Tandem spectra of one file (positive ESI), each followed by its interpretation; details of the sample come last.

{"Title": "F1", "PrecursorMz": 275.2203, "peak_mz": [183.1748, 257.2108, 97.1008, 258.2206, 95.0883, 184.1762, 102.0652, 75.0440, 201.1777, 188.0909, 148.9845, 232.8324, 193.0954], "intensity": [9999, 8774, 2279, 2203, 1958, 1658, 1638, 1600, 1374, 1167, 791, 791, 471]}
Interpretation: Likely the lipid MG 12:0 (C15H30O4, [M+H]+). (p = 0.88). Eluted at 5.9 min.
Peak assignments: 75.0440: C3H7O2+ | 97.1008: C7H13+ | 183.1748: C12H23O+ loss of C3H8O3 | 257.2108: C15H29O3+ loss of H2O

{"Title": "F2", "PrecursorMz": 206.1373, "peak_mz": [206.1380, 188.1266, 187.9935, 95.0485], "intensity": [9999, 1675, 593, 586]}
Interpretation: Tentatively Dexpanthenol, CC(C)(CO)C(O)C(=O)NCCCO or a related isomer (C9H19NO4, [M+H]+). (p = 0.52). Eluted at 5.9 min.
Peak assignments: 95.0485: C6H7O+ | 188.1266: C9H18NO3+ loss of H2O | 206.1380: precursor
Chance of each structure for C9H19NO4 [M+H]+: Dexpanthenol, CC(C)(CO)C(O)C(=O)NCCCO: 41% | none of these: 59%

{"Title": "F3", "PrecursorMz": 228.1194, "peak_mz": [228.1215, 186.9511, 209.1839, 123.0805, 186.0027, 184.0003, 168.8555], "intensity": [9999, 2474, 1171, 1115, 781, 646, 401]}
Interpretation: Tentative composition C9H19NNaO4+. This ion alone may not settle the call. Eluted at 6.0 min.

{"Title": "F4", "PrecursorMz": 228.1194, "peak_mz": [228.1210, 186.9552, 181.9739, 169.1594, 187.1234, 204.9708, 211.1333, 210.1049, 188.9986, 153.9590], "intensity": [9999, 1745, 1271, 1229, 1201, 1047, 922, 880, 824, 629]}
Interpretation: Ion formula C9H19NNaO4+; adduct and structure open. This ion alone may not settle the call. Eluted at 6.1 min.

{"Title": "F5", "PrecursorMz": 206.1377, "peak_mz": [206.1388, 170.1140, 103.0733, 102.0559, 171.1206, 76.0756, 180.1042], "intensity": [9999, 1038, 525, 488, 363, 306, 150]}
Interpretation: Ion formula C9H20NO4+; adduct and structure open. A better scan would help confirm this. Eluted at 6.2 min.

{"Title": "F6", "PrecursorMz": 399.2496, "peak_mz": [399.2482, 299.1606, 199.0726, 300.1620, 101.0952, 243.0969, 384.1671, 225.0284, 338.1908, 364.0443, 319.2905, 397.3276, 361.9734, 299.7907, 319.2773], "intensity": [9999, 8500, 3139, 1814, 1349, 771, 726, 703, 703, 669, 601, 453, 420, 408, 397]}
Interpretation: Likely Tri(butoxyethyl)phosphate, CCCCOCCOP(=O)(OCCOCCCC)OCCOCCCC (C18H39O7P, [M+H]+). Likely class: Organic phosphoric acids and derivatives. A better scan would help confirm this. (p = 0.85). Eluted at 6.2 min.
Peak assignments: 101.0952: C6H13O+ | 199.0726: C6H16O5P+ | 243.0969: C8H20O6P+ | 299.1606: C12H28O6P+ | 399.2482: precursor
Chance of each structure for C18H39O7P [M+H]+: Tri(butoxyethyl)phosphate, CCCCOCCOP(=O)(OCCOCCCC)OCCOCCCC: 85% | tris[2-(2-methylpropoxy)ethyl] phosphate, CC(C)COCCOP(=O)(OCCOCC(C)C)OCCOCC(C)C: 3% | none of these: 12%

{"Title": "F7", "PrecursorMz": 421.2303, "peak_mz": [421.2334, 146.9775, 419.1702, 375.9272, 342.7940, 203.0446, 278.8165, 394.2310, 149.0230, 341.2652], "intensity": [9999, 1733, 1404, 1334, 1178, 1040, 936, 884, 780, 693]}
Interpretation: Tentative composition C18H39NaO7P+. Eluted at 6.2 min.

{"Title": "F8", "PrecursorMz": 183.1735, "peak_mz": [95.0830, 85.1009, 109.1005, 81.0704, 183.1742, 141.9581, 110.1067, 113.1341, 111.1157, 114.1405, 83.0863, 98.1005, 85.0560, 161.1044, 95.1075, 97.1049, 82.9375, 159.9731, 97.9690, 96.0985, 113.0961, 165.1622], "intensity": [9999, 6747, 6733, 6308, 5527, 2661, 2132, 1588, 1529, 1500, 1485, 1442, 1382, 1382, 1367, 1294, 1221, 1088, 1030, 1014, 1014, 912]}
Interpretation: C12H23O+; most likely C12H22O as [M+H]+. No structure assigned. (p = 0.91). Eluted at 6.3 min.
Peak assignments: 81.0704: C6H9+ | 83.0863: C6H11+ | 85.1009: C6H13+ loss of C6H10O | 109.1005: C8H13+ loss of C4H10O | 111.1157: C8H15+ loss of C4H8O | 113.0961: C7H13O+ loss of C5H10 | 113.1341: C8H17+ loss of C4H6O | 165.1622: C12H21+ loss of H2O | 183.1742: precursor
Chance of each structure for C12H22O [M+H]+: Geosmin, CC1CCCC2(C)CCCCC12O: 36% | 2,6,6-trimethyl-1-oxaspiro[4.5]decane, CC1CCC2(CCCCC2(C)C)O1: 4% | 8,8a-dimethyl-2,3,4,4a,5,6,7,8-octahydro-1H-naphthalen-2-ol, CC1CCCC2CCC(O)CC12C: 4% | none of these: 56%

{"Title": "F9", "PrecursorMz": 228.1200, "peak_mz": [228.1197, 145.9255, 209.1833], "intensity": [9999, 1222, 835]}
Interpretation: Ion formula C9H19NNaO4+; adduct and structure open. This ion alone may not settle the call. Eluted at 6.3 min.

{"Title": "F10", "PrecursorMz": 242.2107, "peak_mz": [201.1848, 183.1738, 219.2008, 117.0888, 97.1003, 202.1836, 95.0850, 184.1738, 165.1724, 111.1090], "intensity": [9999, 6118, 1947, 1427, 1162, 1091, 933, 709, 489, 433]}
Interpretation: Tentative composition C14H28NO2+. (p = 0.87). Eluted at 6.3 min.
Peak assignments: 95.0850: C7H11+ | 97.1003: C7H13+ | 183.1738: C12H23O+ loss of C2H5NO | 201.1848: C12H25O2+ loss of C2H3N

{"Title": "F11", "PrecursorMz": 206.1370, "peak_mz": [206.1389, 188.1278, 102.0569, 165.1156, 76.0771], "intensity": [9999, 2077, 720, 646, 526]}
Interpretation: Tentatively Dexpanthenol, CC(C)(CO)C(O)C(=O)NCCCO or a related isomer (C9H19NO4, [M+H]+). (p = 0.52). Eluted at 6.4 min.
Peak assignments: 76.0771: C3H10NO+ | 188.1278: C9H18NO3+ loss of H2O | 206.1389: precursor
Chance of each structure for C9H19NO4 [M+H]+: Dexpanthenol, CC(C)(CO)C(O)C(=O)NCCCO: 48% | none of these: 52%

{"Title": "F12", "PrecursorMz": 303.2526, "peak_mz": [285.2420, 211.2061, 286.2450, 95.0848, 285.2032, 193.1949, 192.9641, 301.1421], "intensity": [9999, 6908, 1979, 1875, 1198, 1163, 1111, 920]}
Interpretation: Tentatively the lipid MG 14:0 (C17H34O4, [M+H]+). (p = 0.53). Eluted at 6.4 min.
Peak assignments: 95.0848: C7H11+ | 193.1949: C14H25+ | 211.2061: C14H27O+ loss of C3H8O3 | 285.2420: C17H33O3+ loss of H2O

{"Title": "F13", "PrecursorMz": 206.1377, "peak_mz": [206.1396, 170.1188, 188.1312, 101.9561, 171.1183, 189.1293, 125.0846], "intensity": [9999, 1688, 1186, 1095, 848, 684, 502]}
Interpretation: Ion formula C9H20NO4+; adduct and structure open. A better scan would help confirm this. Eluted at 6.4 min.

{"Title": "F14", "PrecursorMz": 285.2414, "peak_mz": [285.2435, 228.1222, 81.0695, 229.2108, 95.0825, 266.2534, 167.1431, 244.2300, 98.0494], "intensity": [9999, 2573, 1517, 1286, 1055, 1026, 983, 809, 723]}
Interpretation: Ion formula C17H33O3+; adduct and structure open. This ion alone may not settle the call. Eluted at 6.5 min.

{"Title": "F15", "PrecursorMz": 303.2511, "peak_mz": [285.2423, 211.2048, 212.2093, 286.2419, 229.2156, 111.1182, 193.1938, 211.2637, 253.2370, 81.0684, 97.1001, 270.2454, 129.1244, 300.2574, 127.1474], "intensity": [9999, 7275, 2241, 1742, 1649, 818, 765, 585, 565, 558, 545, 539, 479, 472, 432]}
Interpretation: Tentatively the lipid MG 14:0 (C17H34O4, [M+H]+). (p = 0.53). Eluted at 6.6 min.
Peak assignments: 81.0684: C6H9+ | 97.1001: C7H13+ | 111.1182: C8H15+ | 127.1474: C9H19+ | 193.1938: C14H25+ | 211.2048: C14H27O+ loss of C3H8O3 | 229.2156: C14H29O2+ loss of C3H6O2 | 285.2423: C17H33O3+ loss of H2O

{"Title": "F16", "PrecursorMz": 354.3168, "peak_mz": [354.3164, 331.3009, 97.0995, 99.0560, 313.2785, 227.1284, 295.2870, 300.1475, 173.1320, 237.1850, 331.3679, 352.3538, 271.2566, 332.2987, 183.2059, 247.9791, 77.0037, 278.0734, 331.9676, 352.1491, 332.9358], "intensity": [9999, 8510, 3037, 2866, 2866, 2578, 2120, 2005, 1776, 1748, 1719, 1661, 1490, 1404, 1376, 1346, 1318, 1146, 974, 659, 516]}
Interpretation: Low-mass fragments fit 99.0560 C4H7N2O+, 97.0995 C7H13+. Eluted at 6.6 min.

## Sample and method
Mass spectrometer: maXis
Preparation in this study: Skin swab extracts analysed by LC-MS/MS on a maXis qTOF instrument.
Run type: standard
Material: Jergens body product (lotion)
Title: skin swabs
Keywords: skin swabs, lesions
